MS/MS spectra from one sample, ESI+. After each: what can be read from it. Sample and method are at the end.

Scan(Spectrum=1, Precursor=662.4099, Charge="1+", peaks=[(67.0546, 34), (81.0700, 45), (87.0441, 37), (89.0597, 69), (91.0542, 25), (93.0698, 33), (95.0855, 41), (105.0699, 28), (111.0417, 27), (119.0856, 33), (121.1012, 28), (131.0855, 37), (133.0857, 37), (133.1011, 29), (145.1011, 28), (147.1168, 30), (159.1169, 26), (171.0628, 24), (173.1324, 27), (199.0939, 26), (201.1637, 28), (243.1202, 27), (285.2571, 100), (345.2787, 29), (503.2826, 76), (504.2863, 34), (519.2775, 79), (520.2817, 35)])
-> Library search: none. Formula: undetermined. By mass alone: 173.1324 C13H17+, 159.1169 C12H15+, 147.1168 C11H15+, 145.1011 C11H13+, 131.0855 C10H11+, 121.1012 C9H13+, 119.0856 C9H11+, 105.0699 C8H9+, 95.0855 C7H11+, 93.0698 C7H9+, 91.0542 C7H7+, 89.0597 C4H9O2+, 87.0441 C4H7O2+, 81.0700 C6H9+, 67.0546 C5H7+. Often a marker: 91.0542 (benzyl or tropylium), 89.0597 (polyethylene glycol unit); isomers are possible. Retention time: 7.4 min.

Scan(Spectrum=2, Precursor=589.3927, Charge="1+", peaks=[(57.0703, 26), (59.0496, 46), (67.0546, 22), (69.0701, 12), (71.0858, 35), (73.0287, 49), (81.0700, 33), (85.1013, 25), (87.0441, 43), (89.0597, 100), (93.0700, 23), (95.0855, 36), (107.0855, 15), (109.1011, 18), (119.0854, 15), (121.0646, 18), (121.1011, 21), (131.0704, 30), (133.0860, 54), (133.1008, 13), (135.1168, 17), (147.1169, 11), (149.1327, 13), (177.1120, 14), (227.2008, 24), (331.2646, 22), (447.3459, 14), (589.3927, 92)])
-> C29H58NaO10+; most likely C29H58O10 as [M+Na]+. No structure assigned. Another ion of the same compound would help confirm this. Retention time: 7.4 min.
Peaks: 57.0703 = C4H9+; 59.0496 = C3H7O+; 67.0546 = C5H7+; 69.0701 = C5H9+; 71.0858 = C5H11+; 73.0287 = C3H5O2+; 81.0700 = C6H9+; 85.1013 = C6H13+; 87.0441 = C4H7O2+; 89.0597 = C4H9O2+; 93.0700 = C7H9+; 95.0855 = C7H11+; 107.0855 = C8H11+; 109.1011 = C8H13+; 119.0854 = C9H11+; 121.0646 = C8H9O+; 121.1011 = C9H13+; 131.0704 = C6H11O3+; 135.1168 = C10H15+; 147.1169 = C11H15+; 149.1327 = C11H17+; 177.1120 = C8H17O4+; 227.2008 = C14H27O2+; 589.3927 = precursor

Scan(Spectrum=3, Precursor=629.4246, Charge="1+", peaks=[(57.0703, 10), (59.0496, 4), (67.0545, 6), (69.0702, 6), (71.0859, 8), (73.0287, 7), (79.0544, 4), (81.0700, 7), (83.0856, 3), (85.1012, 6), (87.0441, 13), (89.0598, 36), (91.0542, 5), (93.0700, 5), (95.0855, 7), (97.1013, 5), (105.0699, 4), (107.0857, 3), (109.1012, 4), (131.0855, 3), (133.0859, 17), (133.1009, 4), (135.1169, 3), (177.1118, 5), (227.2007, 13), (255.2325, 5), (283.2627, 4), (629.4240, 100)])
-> Ion formula probably C32H62NaO10+. Another ion of the same compound would help confirm this. Retention time: 7.4 min.
Peaks: 57.0703 = C4H9+; 59.0496 = C3H7O+; 67.0545 = C5H7+; 69.0702 = C5H9+; 71.0859 = C5H11+; 73.0287 = C3H5O2+; 79.0544 = C6H7+; 81.0700 = C6H9+; 83.0856 = C6H11+; 85.1012 = C6H13+; 87.0441 = C4H7O2+; 89.0598 = C4H9O2+; 91.0542 = C7H7+; 93.0700 = C7H9+; 95.0855 = C7H11+; 97.1013 = C7H13+; 105.0699 = C8H9+; 107.0857 = C8H11+; 109.1012 = C8H13+; 131.0855 = C10H11+; 135.1169 = C10H15+; 177.1118 = C8H17O4+; 227.2007 = C14H27O2+; 255.2325 = C16H31O2+; 283.2627 = C18H35O2+; 629.4240 = precursor

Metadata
Species: Homo sapiens
Mass spectrometer: Q Exactive
Study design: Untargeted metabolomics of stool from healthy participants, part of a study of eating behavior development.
Method: C18 RP-UHPLC, Q Exactive, positive mode
Clinical group: healthy
Material: stool
Extract: ethanol-water (9:1)
Dataset: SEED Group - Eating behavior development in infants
